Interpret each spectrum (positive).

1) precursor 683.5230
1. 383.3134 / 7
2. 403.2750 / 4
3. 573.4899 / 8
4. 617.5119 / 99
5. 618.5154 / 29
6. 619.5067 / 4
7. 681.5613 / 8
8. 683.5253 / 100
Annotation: Reads as inorganic or metal-containing ion. Confidence 0.80. tR 750 s.

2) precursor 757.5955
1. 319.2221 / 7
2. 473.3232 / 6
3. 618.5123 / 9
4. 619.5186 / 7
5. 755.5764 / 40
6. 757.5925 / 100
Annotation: Composition C45H82NaO7+; not identified further. A better scan would help confirm this. tR 754 s.

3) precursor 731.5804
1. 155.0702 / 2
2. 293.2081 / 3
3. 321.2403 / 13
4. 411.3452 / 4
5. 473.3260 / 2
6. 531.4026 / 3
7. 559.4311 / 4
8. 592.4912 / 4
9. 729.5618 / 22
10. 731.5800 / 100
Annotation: Tentative composition C43H80NaO7+. tR 757 s.

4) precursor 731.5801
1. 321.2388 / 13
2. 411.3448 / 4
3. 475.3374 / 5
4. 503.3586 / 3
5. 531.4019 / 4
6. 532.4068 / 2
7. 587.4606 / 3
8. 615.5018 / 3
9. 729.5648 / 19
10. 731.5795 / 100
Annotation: Tentative composition C43H80NaO7+. tR 758 s.

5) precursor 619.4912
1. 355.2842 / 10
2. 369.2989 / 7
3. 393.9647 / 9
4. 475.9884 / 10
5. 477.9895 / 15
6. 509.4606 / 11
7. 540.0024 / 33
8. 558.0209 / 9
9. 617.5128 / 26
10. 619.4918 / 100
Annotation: Composition C36H68NaO6+; not identified further. tR 759 s.

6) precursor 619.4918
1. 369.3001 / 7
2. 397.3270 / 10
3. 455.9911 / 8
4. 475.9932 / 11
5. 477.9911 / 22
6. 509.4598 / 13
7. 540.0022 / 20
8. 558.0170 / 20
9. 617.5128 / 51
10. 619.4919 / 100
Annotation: Composition C36H68NaO6+; not identified further. tR 760 s.

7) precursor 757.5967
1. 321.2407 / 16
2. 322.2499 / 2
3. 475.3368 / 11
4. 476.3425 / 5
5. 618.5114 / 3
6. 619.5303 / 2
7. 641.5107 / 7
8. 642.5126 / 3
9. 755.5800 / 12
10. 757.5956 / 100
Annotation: Tentative composition C45H82NaO7+. tR 762 s.
Peak formulas, by exact mass: 322.2499 C20H34O3+•; 475.3368 C27H48NaO5+; 619.5303 C39H71O5+; 641.5107 C39H70NaO5+; 757.5956 C45H82NaO7+ precursor

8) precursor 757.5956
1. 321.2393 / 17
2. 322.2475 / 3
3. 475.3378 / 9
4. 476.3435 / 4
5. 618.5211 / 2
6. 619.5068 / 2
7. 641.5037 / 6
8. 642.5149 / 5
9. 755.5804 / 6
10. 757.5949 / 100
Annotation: Tentative composition C45H82NaO7+. tR 763 s.
Peak formulas, by exact mass: 321.2393 C18H34NaO3+; 475.3378 C27H48NaO5+; 618.5211 C39H70O5+•; 619.5068 C42H67O3+; 757.5949 C45H82NaO7+ precursor

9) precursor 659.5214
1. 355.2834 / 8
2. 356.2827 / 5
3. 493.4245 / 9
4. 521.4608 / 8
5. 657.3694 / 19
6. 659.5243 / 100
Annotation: Composition C39H72NaO6+; not identified further. A better scan would help confirm this. tR 782 s.

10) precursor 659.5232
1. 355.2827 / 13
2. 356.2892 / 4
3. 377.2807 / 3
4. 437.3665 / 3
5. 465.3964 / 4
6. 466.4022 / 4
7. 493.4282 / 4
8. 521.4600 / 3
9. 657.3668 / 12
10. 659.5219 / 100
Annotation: Composition C39H72NaO6+; not identified further. A better scan would help confirm this. tR 783 s.

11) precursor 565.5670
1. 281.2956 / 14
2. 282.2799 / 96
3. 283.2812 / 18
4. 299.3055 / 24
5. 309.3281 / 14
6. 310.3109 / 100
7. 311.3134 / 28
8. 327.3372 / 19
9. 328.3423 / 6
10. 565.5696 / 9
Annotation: Likely N-[2-(hexadecanoylamino)ethyl]octadecanamide, CCCCCCCCCCCCCCCCCC(=O)NCCNC(=O)CCCCCCCCCCCCCCC or a close isomer (C36H72N2O2, [M+H]+). Confidence 0.73. tR 785 s.
Candidates for C36H72N2O2 [M+H]+, with the chance of each: N-[2-(hexadecanoylamino)ethyl]octadecanamide, CCCCCCCCCCCCCCCCCC(=O)NCCNC(=O)CCCCCCCCCCCCCCC, p=73%; not listed, p=27%
Peak formulas, by exact mass: 281.2956 C18H37N2+; 282.2799 C18H36NO+; 299.3055 C18H39N2O+; 310.3109 C20H40NO+; 327.3372 C20H43N2O+; 565.5696 C36H73N2O2+ precursor

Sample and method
Source given for the study: food metagenome
Mass spectrometer: maXis
Method: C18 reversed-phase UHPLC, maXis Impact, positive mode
Material: cow milk
Extract: ethanol
Project: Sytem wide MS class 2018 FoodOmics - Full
Tags: GFOP, MS course project, food, beverage, tomato, tea
